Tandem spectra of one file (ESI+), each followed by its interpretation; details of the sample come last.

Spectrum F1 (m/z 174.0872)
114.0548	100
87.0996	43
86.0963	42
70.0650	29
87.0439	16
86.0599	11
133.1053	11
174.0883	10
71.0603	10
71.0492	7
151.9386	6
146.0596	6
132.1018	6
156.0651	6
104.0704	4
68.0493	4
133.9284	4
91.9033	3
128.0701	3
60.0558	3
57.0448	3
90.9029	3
Tentative composition C6H12N3O3+. Estimated probability 0.56. Retention 1.1 min.
Annotated peaks: 68.0493 = C4H6N+; 70.0650 = C4H8N+; 71.0492 = C4H7O+; 71.0603 = C3H7N2+; 86.0599 = C4H8NO+; 86.0963 = C5H12N+; 87.0439 = C4H7O2+; 104.0704 = C4H10NO2+; 114.0548 = C5H8NO2+; 174.0883 = C6H12N3O3+ (precursor)
Possible structures for C6H11N3O3 [M+H]+ (probability): 2-oxoarginine, N=C(N)NCCCC(=O)C(=O)O, p=0.34; 5-(hydrazinylmethylideneamino)-2-oxopentanoic acid, NN=CNCCCC(=O)C(=O)O, p=0.06; something else, p=0.60

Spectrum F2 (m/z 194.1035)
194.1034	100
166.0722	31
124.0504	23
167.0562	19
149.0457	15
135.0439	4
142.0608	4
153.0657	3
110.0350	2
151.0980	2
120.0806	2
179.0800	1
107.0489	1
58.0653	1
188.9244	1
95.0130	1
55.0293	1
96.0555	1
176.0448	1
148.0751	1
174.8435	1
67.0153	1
Tentative composition C8H12N5O+. This ion alone may not settle the call. Estimated probability 0.63. Retention 1.1 min.
Annotated peaks: 110.0350 = C4H4N3O+; 124.0504 = C5H6N3O+; 149.0457 = C6H5N4O+; 151.0980 = C7H11N4+; 166.0722 = C6H8N5O+; 194.1034 = C8H12N5O+ (precursor)

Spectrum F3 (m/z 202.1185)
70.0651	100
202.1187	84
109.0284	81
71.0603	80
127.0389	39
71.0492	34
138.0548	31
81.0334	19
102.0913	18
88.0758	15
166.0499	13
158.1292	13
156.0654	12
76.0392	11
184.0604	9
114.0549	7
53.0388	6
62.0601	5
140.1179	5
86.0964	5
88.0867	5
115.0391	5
C8H16N3O3+; most likely C8H15N3O3 as [M+H]+. No structure assigned. Estimated probability 0.85. Retention 1.2 min.
Annotated peaks: 53.0388 = C4H5+; 62.0601 = C2H8NO+; 70.0651 = C4H8N+; 71.0492 = C4H7O+; 71.0603 = C3H7N2+; 76.0392 = C2H6NO2+; 81.0334 = C5H5O+; 86.0964 = C5H12N+; 88.0758 = C4H10NO+; 88.0867 = C3H10N3+; 102.0913 = C5H12NO+; 109.0284 = C6H5O2+; 114.0549 = C5H8NO2+; 115.0391 = C5H7O3+; 127.0389 = C6H7O3+; 138.0548 = C7H8NO2+; 140.1179 = C7H14N3+; 156.0654 = C7H10NO3+; 158.1292 = C7H16N3O+; 202.1187 = C8H16N3O3+ (precursor)
Possible structures for C8H15N3O3 [M+H]+ (probability): 2-Oxo-5-(3,3-dimethylguanidine-1-yl)pentanoic acid, CN(C)C(N)=NCCCC(=O)C(=O)O, p=0.42; 5-(3,3'-dimethylguanidino)-2-oxopentanoate, CN=C(NC)NCCCC(=O)C(=O)O, p=0.18; something else, p=0.40

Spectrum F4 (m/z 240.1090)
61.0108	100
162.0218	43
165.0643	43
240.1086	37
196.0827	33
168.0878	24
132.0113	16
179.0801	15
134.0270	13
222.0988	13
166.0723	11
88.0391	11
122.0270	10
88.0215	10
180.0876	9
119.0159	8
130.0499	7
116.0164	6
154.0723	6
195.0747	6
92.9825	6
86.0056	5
Ion formula C9H14N5O3+; adduct and structure open. Retention 1.2 min.

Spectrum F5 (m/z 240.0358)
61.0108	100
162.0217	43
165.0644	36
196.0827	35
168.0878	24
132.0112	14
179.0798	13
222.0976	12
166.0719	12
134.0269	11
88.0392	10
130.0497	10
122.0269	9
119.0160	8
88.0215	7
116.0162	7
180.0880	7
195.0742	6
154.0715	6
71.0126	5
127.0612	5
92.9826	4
C7H14NO4S2+; most likely C7H13NO4S2 as [M+H]+. No structure assigned. Estimated probability 0.79. Retention 1.2 min.
Annotated peaks: 61.0108 = C2H5S+; 71.0126 = C3H3O2+; 88.0215 = C3H6NS+; 88.0392 = C3H6NO2+; 116.0162 = C4H6NOS+; 119.0160 = C4H7O2S+; 122.0269 = C3H8NO2S+; 130.0497 = C5H8NO3+; 132.0112 = C4H6NO2S+; 134.0269 = C4H8NO2S+; 162.0217 = C5H8NO3S+

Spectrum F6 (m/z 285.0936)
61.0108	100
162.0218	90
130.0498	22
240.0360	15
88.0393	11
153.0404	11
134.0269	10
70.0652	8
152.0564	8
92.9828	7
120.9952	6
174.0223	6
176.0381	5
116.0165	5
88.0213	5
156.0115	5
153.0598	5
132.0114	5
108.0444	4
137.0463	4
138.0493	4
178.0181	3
Mass differences fit C2H7N to 240.0360. Low-mass fragments fit 88.0393 C3H6NO2+, 70.0652 C4H8N+. No formula scored well. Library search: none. Retention 1.2 min.

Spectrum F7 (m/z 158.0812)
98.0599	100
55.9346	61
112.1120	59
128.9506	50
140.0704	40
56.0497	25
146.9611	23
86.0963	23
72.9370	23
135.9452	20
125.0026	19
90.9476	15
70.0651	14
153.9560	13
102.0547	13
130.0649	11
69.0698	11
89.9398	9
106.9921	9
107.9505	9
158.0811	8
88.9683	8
Tentative composition C7H12NO3+. Much of the strong signal is not assigned to this ion. Retention 1.6 min.

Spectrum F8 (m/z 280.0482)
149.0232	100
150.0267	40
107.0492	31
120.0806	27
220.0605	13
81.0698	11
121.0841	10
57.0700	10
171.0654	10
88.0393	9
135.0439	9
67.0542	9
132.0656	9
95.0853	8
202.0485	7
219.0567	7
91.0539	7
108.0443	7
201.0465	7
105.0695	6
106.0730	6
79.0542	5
Low-mass fragments fit 132.0656 C5H10NO3+, 120.0806 C8H10N+, 108.0443 C6H6NO+, 107.0492 C7H7O+, 105.0695 C8H9+, 95.0853 C7H11+, 91.0539 C7H7+, 88.0393 C3H6NO2+, 81.0698 C6H9+, 79.0542 C6H7+, 67.0542 C5H7+, 57.0700 C4H9+. Often a marker: 120.0806 (phenylalanine immonium); isomers are possible. No formula scored well. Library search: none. Retention 1.6 min.

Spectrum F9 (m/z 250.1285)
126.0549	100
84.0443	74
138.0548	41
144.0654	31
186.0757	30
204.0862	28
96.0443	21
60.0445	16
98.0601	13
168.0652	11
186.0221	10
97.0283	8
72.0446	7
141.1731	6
Likely CCOC1OC(CO)C(O)C(O)C1NC(C)=O (C10H19NO6, [M+H]+). Estimated probability 0.71. Retention 1.7 min.
Annotated peaks: 60.0445 = C2H6NO+; 72.0446 = C3H6NO+; 84.0443 = C4H6NO+; 96.0443 = C5H6NO+; 97.0283 = C5H5O2+; 98.0601 = C5H8NO+; 126.0549 = C6H8NO2+; 138.0548 = C7H8NO2+; 144.0654 = C6H10NO3+; 168.0652 = C8H10NO3+; 186.0757 = C8H12NO4+; 204.0862 = C8H14NO5+ HexNAc oxonium
Possible structures for C10H19NO6 [M+H]+ (probability): CCOC1OC(CO)C(O)C(O)C1NC(C)=O, p=0.71; something else, p=0.29

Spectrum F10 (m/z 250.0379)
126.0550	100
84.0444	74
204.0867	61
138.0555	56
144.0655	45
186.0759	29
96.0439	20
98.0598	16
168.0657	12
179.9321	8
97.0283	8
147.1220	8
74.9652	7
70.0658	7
Tentative composition C8H12NO6S+. The call may need more than this one scan. Estimated probability 0.69. Retention 1.7 min.
Annotated peaks: 70.0658 = C4H8N+; 84.0444 = C4H6NO+; 96.0439 = C5H6NO+; 97.0283 = C5H5O2+; 98.0598 = C5H8NO+; 126.0550 = C6H8NO2+; 138.0555 = C7H8NO2+; 144.0655 = C6H10NO3+; 168.0657 = C8H10NO3+; 186.0759 = C8H12NO4+
Possible structures for C8H11NO6S [M+H]+ (probability): 2-(2-carboxyethyl)-1,3-thiazolidine-2,4-dicarboxylic acid, O=C(O)CCC1(C(=O)O)NC(C(=O)O)CS1, p=0.23; O=C(O)CCC(=NC(CS)C(=O)O)C(=O)O (in silico), p=0.04; something else, p=0.73

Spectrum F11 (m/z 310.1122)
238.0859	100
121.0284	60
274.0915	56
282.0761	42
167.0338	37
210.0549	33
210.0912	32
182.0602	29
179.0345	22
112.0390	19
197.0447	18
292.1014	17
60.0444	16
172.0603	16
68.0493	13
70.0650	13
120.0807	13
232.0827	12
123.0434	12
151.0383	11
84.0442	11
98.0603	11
Mass differences fit H2O to 292.1014, 2 H2O to 274.0915. Low-mass fragments fit 120.0807 C8H10N+, 112.0390 C5H6NO2+, 98.0603 C5H8NO+, 84.0442 C4H6NO+, 70.0650 C4H8N+, 68.0493 C4H6N+, 60.0444 C2H6NO+. No formula scored well. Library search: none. Retention 1.9 min.

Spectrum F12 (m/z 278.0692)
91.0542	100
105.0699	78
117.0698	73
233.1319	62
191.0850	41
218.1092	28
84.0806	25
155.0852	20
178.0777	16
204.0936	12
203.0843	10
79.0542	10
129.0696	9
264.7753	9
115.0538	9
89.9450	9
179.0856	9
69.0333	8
Low-mass fragments fit 129.0696 C10H9+, 117.0698 C9H9+, 115.0538 C9H7+, 105.0699 C8H9+, 91.0542 C7H7+, 84.0806 C5H10N+, 79.0542 C6H7+, 69.0333 C4H5O+. Often a marker: 91.0542 (benzyl or tropylium), 84.0806 (lysine or pipecolate immonium); isomers are possible. Tentative formulas, best first: C13H13ClN3O2+ 0.38; C10H16NO6S+ 0.12. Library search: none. Retention 2.3 min.

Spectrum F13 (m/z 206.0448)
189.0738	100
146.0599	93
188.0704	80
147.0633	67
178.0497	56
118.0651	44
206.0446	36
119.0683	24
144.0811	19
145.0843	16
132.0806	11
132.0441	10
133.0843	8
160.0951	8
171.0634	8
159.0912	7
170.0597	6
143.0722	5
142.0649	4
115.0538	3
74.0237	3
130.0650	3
Tentative composition C10H8NO4+. Much of the strong signal is not assigned to this ion. Retention 2.8 min.

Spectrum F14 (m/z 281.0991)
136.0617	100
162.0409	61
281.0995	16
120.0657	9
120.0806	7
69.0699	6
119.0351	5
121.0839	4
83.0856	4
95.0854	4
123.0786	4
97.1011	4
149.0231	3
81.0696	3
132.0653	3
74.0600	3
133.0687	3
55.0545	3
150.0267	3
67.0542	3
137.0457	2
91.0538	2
Tentatively 3-hydroxy-2-(7H-purin-6-ylcarbamoylamino)butanoic acid, CC(O)C(NC(=O)Nc1ncnc2nc[nH]c12)C(=O)O (C10H12N6O4, [M+H]+). Estimated probability 0.63. Retention 2.8 min.
Annotated peaks: 69.0699 = C5H9+; 119.0351 = C5H3N4+; 120.0657 = C4H10NO3+; 136.0617 = C5H6N5+; 162.0409 = C6H4N5O+; 281.0995 = C10H13N6O4+ (precursor)
Possible structures for C10H12N6O4 [M+H]+ (probability): 3-hydroxy-2-(7H-purin-6-ylcarbamoylamino)butanoic acid, CC(O)C(NC(=O)Nc1ncnc2nc[nH]c12)C(=O)O, p=0.63; something else, p=0.37

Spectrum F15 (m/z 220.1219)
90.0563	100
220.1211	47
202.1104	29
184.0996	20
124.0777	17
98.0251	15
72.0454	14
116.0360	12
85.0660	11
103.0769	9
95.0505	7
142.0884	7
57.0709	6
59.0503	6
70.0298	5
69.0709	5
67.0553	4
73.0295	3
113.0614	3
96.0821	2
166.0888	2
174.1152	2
Mass differences fit H2O to 202.1104, 2 H2O to 184.0996. No formula scored well. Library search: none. Retention 2.9 min.

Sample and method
Source: Mus musculus
Instrument: Q Exactive
Dataset: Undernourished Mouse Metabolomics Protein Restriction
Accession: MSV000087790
